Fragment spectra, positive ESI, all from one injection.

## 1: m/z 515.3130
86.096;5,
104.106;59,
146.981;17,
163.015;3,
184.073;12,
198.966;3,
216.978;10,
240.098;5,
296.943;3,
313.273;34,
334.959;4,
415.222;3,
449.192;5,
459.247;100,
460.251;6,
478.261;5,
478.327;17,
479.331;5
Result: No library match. Formula: undetermined. Mass differences fit C4H8 to 459.247. Fragments with one fitting formula: 104.106 C5H14NO+, 86.096 C5H12N+. Possible markers: 104.106 (choline). Elutes at 6.6 min.

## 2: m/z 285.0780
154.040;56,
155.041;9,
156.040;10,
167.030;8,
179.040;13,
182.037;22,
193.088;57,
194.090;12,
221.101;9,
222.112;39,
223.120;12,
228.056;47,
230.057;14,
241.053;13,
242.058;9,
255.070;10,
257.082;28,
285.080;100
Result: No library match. Formula: undetermined. Mass differences fit CO to 257.082. Elutes at 5.0 min.

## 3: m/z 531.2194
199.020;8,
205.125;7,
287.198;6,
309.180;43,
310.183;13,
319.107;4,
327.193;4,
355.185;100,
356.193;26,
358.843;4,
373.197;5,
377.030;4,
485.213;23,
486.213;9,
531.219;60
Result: Ion C26H36NaO10+, likely [M+Na]+ of C26H36O10; structure open. Elutes at 5.4 min.
Peaks:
m/z 199.020 C6H8NaO6+
m/z 287.198 C19H27O2+
m/z 309.180 C19H26NaO2+
m/z 355.185 C20H28NaO4+ (C6H8O6 lost)
m/z 356.193 C20H29NaO4+•
m/z 485.213 C25H34NaO8+ (CH2O2 lost)
m/z 531.219 C26H36NaO10+ (precursor)

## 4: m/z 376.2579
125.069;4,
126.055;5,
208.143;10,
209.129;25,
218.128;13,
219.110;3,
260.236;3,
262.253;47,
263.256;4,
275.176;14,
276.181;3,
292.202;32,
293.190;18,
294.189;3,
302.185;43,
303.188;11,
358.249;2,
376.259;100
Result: Tentatively CC(C)(C)C(=O)Nc1cc(NC(=O)C(C)(C)C)cc(NC(=O)C(C)(C)C)c1 (C21H33N3O3, [M+H]+). Class: Benzene and substituted derivatives. Elutes at 5.5 min.
Peaks:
m/z 126.055 C6H8NO2+
m/z 208.143 C11H18N3O+ (C10H16O2 lost)
m/z 218.128 C12H16N3O+ (C9H18O2 lost)
m/z 219.110 C12H15N2O2+ (C9H19NO lost)
m/z 260.236 C18H30N+ (C3H4N2O3 lost)
m/z 262.253 C18H32N+ (C3H2N2O3 lost)
m/z 302.185 C17H24N3O2+ (C4H10O lost)
m/z 376.259 C21H34N3O3+ (precursor)
Possible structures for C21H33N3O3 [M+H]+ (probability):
CC(C)(C)C(=O)Nc1cc(NC(=O)C(C)(C)C)cc(NC(=O)C(C)(C)C)c1 (0.67)
something else (0.33)

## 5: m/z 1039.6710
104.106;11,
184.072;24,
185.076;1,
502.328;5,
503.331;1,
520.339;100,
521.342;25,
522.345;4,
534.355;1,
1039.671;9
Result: Ion formula probably C52H101N2O14P2+. Some main peaks are unassigned, so the spectrum may be mixed. Elutes at 6.3 min.

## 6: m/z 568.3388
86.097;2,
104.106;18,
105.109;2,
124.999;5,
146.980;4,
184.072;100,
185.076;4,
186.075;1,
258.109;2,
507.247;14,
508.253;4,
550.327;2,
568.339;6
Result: Probably LPC 22:6, C30H50NO7P, as [M+H]+. Elutes at 6.4 min.
Peaks:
m/z 104.106 C5H14NO+
m/z 124.999 C2H6O4P+
m/z 184.072 C5H15NO4P+
m/z 568.339 C30H51NO7P+ (precursor)

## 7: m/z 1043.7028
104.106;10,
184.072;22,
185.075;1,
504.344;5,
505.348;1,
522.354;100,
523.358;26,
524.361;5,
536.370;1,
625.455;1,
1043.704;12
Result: The ion is C52H105N2O14P2+. Some main peaks are unassigned, so the spectrum may be mixed. Elutes at 6.7 min.

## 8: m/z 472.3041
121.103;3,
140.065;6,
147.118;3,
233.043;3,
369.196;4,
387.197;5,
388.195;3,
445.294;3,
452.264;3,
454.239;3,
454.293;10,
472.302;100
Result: Ion formula probably C26H43NNaO5+. This scan alone may not settle the call. Elutes at 5.3 min.

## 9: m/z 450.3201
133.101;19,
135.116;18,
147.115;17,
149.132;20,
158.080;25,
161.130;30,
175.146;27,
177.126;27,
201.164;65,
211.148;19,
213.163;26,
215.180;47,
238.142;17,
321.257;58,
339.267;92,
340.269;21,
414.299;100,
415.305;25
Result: Likely Glycoursodeoxycholic acid, CC(CCC(=O)NCC(=O)O)C1CCC2C3C(O)CC4CC(O)CCC4(C)C3CCC12C (C26H43NO5, [M+H]+). Class: Steroids and steroid derivatives. Elutes at 5.3 min.
Peaks:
m/z 133.101 C10H13+
m/z 135.116 C10H15+
m/z 149.132 C11H17+
m/z 158.080 C7H12NO3+ from *C(C)CCC(=O)NCC(=O)O
m/z 175.146 C13H19+
m/z 177.126 C12H17O+
m/z 201.164 C15H21+
m/z 211.148 C16H19+
m/z 213.163 C16H21+
m/z 238.142 C13H20NO3+
m/z 321.257 C24H33+ (C2H11NO5 lost)
m/z 339.267 C24H35O+ (C2H9NO4 lost)
m/z 414.299 C26H40NO3+ (2 H2O lost)
Possible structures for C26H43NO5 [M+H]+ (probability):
Glycoursodeoxycholic acid, CC(CCC(=O)NCC(=O)O)C1CCC2C3C(O)CC4CC(O)CCC4(C)C3CCC12C (0.83)
glycodeoxycholic acid, CC(CCC(=O)NCC(=O)O)C1CCC2C3CCC4CC(O)CCC4(C)C3CC(O)C12C (0.03)
something else (0.14)

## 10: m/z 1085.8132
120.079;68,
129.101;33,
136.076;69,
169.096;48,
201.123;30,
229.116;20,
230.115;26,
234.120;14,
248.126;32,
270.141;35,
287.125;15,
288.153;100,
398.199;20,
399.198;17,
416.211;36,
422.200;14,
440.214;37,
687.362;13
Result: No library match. Formula: undetermined. Fragments with one fitting formula: 120.079 C8H10N+. Possible markers: 120.079 (phenylalanine immonium). Elutes at 5.8 min.

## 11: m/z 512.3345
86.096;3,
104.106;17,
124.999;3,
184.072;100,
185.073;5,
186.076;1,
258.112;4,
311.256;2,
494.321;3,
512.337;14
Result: A weak lead: LPC 16:0;O, C24H50NO8P, [M+H]+. Elutes at 5.1 min.
Peaks:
m/z 104.106 C5H14NO+
m/z 184.072 C5H15NO4P+
m/z 512.337 C24H51NO8P+ (precursor)

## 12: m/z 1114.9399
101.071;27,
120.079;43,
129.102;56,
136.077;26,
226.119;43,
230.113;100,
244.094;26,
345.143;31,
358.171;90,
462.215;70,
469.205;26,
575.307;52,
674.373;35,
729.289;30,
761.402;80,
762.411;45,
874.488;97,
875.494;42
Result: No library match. Formula: undetermined. Fragments with one fitting formula: 129.102 C6H13N2O+, 120.079 C8H10N+, 101.071 C4H9N2O+. Possible markers: 120.079 (phenylalanine immonium). Elutes at 5.2 min.

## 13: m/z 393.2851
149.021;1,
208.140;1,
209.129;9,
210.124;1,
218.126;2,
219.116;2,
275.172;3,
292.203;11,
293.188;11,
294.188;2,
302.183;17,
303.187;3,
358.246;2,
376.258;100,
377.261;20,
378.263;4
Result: Tentatively CC(C)(C)C(=O)Nc1cc(NC(=O)C(C)(C)C)cc(NC(=O)C(C)(C)C)c1 (C21H33N3O3, [M+NH4]+). Class: Benzene and substituted derivatives. Elutes at 5.5 min.
Peaks:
m/z 292.203 C18H28O3+•
m/z 293.188 C19H23N3+•
m/z 376.258 C21H34N3O3+ (NH3 lost)
Possible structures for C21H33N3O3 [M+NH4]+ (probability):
CC(C)(C)C(=O)Nc1cc(NC(=O)C(C)(C)C)cc(NC(=O)C(C)(C)C)c1 (0.67)
N-[3,5-bis(2-methylbutanoylamino)phenyl]-2-methylbutanamide, CCC(C)C(=O)Nc1cc(NC(=O)C(C)CC)cc(NC(=O)C(C)CC)c1 (0.05)
something else (0.28)

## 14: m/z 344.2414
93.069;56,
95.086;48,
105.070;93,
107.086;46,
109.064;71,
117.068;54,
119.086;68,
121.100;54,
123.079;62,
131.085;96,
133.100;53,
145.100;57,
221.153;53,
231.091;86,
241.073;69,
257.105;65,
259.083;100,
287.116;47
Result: Ion formula probably C18H34NO5+. Elutes at 5.0 min.

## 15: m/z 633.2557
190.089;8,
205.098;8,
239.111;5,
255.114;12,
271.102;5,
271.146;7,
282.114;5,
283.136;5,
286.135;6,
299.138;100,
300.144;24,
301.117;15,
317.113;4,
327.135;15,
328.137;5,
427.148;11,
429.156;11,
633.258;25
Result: Ion formula probably C33H37N4O9+. Elutes at 5.2 min.
Peaks:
m/z 271.146 C21H19+
m/z 283.136 C11H23O8+
m/z 299.138 C17H19N2O3+
m/z 301.117 C16H17N2O4+
m/z 317.113 C16H17N2O5+
m/z 327.135 C23H19O2+
m/z 427.148 C22H23N2O7+
m/z 633.258 C33H37N4O9+ (precursor)

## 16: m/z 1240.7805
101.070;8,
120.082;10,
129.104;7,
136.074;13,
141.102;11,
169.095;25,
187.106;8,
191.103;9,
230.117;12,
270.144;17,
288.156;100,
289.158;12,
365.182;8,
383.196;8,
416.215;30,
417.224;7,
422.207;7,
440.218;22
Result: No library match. Formula: undetermined. Fragments with one fitting formula: 141.102 C7H13N2O+, 101.070 C4H9N2O+. Elutes at 5.5 min.

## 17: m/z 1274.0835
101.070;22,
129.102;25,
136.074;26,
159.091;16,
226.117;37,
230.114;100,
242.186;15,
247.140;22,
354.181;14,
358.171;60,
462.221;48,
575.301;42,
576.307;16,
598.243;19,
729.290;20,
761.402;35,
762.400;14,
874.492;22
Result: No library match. Formula: undetermined. Fragments with one fitting formula: 129.102 C6H13N2O+, 101.070 C4H9N2O+. Elutes at 5.3 min.

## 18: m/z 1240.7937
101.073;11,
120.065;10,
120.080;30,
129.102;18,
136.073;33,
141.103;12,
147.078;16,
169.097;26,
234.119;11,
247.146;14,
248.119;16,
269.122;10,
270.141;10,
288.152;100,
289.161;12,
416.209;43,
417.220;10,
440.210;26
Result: Ion formula probably C57H106N15O15+. Elutes at 5.9 min.
Peaks:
m/z 120.065 C4H10NO3+
m/z 120.080 C8H10N+
m/z 147.078 C8H9N3+•
m/z 169.097 C8H13N2O2+
m/z 247.146 C19H19+

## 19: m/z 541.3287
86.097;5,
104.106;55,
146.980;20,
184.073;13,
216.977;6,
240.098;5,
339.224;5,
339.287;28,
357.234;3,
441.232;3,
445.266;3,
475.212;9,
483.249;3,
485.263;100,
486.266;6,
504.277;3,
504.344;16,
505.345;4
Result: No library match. Formula: undetermined. Mass differences fit C4H8 to 485.263. Fragments with one fitting formula: 104.106 C5H14NO+, 86.097 C5H12N+. Possible markers: 104.106 (choline). Elutes at 6.7 min.

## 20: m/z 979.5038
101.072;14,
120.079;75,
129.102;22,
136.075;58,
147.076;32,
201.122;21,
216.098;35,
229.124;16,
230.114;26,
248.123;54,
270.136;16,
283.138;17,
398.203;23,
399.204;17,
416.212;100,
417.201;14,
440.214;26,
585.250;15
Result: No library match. Formula: undetermined. Fragments with one fitting formula: 136.075 C8H10NO+, 120.079 C8H10N+. Possible markers: 136.075 (tyrosine immonium), 120.079 (phenylalanine immonium). Elutes at 5.7 min.

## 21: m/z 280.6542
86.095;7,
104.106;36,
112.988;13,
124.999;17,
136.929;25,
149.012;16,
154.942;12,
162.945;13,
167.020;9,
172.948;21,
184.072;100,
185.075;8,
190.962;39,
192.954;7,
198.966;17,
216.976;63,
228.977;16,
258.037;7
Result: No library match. Formula: undetermined. Elutes at 6.7 min.

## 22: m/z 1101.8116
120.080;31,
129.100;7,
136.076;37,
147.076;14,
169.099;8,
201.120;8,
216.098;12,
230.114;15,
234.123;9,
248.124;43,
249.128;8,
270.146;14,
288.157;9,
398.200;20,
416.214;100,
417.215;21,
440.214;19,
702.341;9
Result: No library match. Formula: undetermined. Fragments with one fitting formula: 136.076 C8H10NO+, 120.080 C8H10N+. Possible markers: 136.076 (tyrosine immonium), 120.080 (phenylalanine immonium). Elutes at 5.8 min.

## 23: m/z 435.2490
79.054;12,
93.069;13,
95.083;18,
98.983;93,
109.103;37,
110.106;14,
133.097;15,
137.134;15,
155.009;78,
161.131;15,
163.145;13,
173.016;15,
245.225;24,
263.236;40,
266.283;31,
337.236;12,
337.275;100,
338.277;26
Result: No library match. Formula: undetermined. Fragments with one fitting formula: 161.131 C12H17+, 93.069 C7H9+, 79.054 C6H7+. Elutes at 6.6 min.

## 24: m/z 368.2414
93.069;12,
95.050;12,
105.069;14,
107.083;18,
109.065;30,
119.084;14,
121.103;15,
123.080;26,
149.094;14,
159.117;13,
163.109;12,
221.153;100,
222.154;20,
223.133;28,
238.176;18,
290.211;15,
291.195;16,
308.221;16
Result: Ion formula probably C20H34NO5+. This ion alone may not settle the call. Elutes at 5.0 min.
Peaks:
m/z 93.069 C7H9+
m/z 105.069 C8H9+
m/z 119.084 C9H11+
m/z 123.080 C8H11O+
m/z 221.153 C14H21O2+ (C6H13NO3 lost)
m/z 290.211 C18H28NO2+ (C2H6O3 lost)
m/z 291.195 C18H27O3+ (C2H7NO2 lost)
m/z 308.221 C18H30NO3+ (C2H4O2 lost)

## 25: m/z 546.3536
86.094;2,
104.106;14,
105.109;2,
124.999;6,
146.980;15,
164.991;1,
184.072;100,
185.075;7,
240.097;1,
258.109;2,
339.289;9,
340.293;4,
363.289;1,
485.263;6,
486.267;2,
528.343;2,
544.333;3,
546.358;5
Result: Probably LPC 20:3, C28H52NO7P, as [M+H]+. Elutes at 6.6 min.
Peaks:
m/z 104.106 C5H14NO+
m/z 124.999 C2H6O4P+
m/z 184.072 C5H15NO4P+
m/z 339.289 C21H39O3+
m/z 546.358 C28H53NO7P+ (precursor)

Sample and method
Organism: Homo sapiens
Mass spectrometer: maXis
Material: plasma
Study: S aureus infection biomarkers
Tags: GNPS, Metabolomics, plasma, human
Repository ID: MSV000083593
